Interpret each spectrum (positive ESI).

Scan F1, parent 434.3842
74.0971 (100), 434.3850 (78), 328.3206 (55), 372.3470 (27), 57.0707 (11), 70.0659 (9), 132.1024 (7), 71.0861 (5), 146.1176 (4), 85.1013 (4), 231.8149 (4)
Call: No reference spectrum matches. No formula scored well. Small ions: 132.1024 C6H14NO2+, 74.0971 C4H12N+. Retention time: 492 s.

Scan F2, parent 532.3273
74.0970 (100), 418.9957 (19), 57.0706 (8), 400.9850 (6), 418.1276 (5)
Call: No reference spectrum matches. Tentative formulas, best first: C30H46NO7+ (46% of fragment height). Small ions: 74.0970 C4H12N+. Retention time: 511 s.

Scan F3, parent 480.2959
74.0971 (100, C4H12N+), 57.0706 (10, C4H9+), 303.3134 (6), 320.3316 (4), 291.1172 (4)
Call: Best ion formula, uncertain: C26H42NO7+. Another ion of the same compound would help confirm this. (p = 0.76). Retention time: 511 s.

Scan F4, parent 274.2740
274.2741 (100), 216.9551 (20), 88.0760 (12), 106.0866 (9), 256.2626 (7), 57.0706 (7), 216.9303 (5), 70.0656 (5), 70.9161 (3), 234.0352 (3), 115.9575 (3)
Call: Ion formula C16H36NO2+; adduct and structure open. Retention time: 519 s.

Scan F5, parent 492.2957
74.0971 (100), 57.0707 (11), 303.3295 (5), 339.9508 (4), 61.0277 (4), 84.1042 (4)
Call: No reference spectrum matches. Tentative formulas, best first: C27H42NO7+ (46% of fragment height). Small ions: 74.0971 C4H12N+. Retention time: 517 s.

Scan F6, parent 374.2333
374.2344 (100, C17H37NNaO4S+ (precursor)), 160.9878 (52, C3H6NaO4S+), 74.0970 (25, C4H12N+), 154.0862 (5, C8H12NO2+), 172.0964 (4), 292.1454 (3), 119.1269 (2)
Call: [M+Na]+ of C17H37NO4S; a weak lead is dodecyl-(2-hydroxy-3-sulfopropyl)-dimethylazanium, CCCCCCCCCCCC[N+](C)(C)CC(O)CS(=O)(=O)[O-] or something close to it. (p = 0.67). Retention time: 488 s.
Possible structures for C17H37NO4S [M+Na]+ (probability): dodecyl-(2-hydroxy-3-sulfopropyl)-dimethylazanium, CCCCCCCCCCCC[N+](C)(C)CC(O)CS(=O)(=O)[O-] (0.67); other (0.33)

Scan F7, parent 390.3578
390.3576 (100, C22H48NO4+ (precursor)), 328.3214 (83, C20H42NO2+ (C2H6O2 lost)), 74.0971 (56, C4H12N+), 216.9292 (14), 146.1176 (14, C7H16NO2+), 132.1017 (12, C6H14NO2+), 70.0657 (11, C4H8N+), 284.2953 (10, C18H38NO+ (C4H10O3 lost)), 57.0705 (7, C4H9+), 216.9032 (7), 303.3397 (5), 240.2689 (4, C16H34N+ (C6H14O4 lost)), 250.7210 (3), 83.0487 (3)
Call: Likely CCCCCCCCCCCCCCN(CCOCCO)CCOCCO or a close isomer (C22H47NO4, [M+H]+). (p = 0.70). Retention time: 495 s.
Possible structures for C22H47NO4 [M+H]+ (probability): CCCCCCCCCCCCCCN(CCOCCO)CCOCCO (0.70); other (0.30)

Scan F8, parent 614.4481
59.0499 (100, C3H7O+), 74.0971 (60), 217.2375 (40), 117.0909 (29, C6H13O2+), 303.3340 (11), 57.0341 (11, C3H5O+), 115.0758 (9, C6H11O2+), 573.2744 (7), 57.0708 (6, C4H9+)
Call: Best ion formula, uncertain: C30H64NO11+. Class: Organooxygen compounds. (p = 0.68). Retention time: 519 s.

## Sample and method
Source given for the study: environmental samples
Mass spectrometer: Q Exactive HF
Preparation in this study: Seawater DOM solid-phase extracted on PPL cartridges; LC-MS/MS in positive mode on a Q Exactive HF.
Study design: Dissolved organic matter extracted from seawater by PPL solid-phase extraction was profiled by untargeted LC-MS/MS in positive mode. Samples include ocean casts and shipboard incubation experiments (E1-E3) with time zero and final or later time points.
This injection: material: seawater dissolved organic matter; method: LC-MS/MS positive mode, Q Exactive HF; setting: ocean cast 12; extract: PPL solid-phase extraction
Title: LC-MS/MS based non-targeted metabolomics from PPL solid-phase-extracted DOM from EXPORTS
Tags: DOM, LC-MS/MS
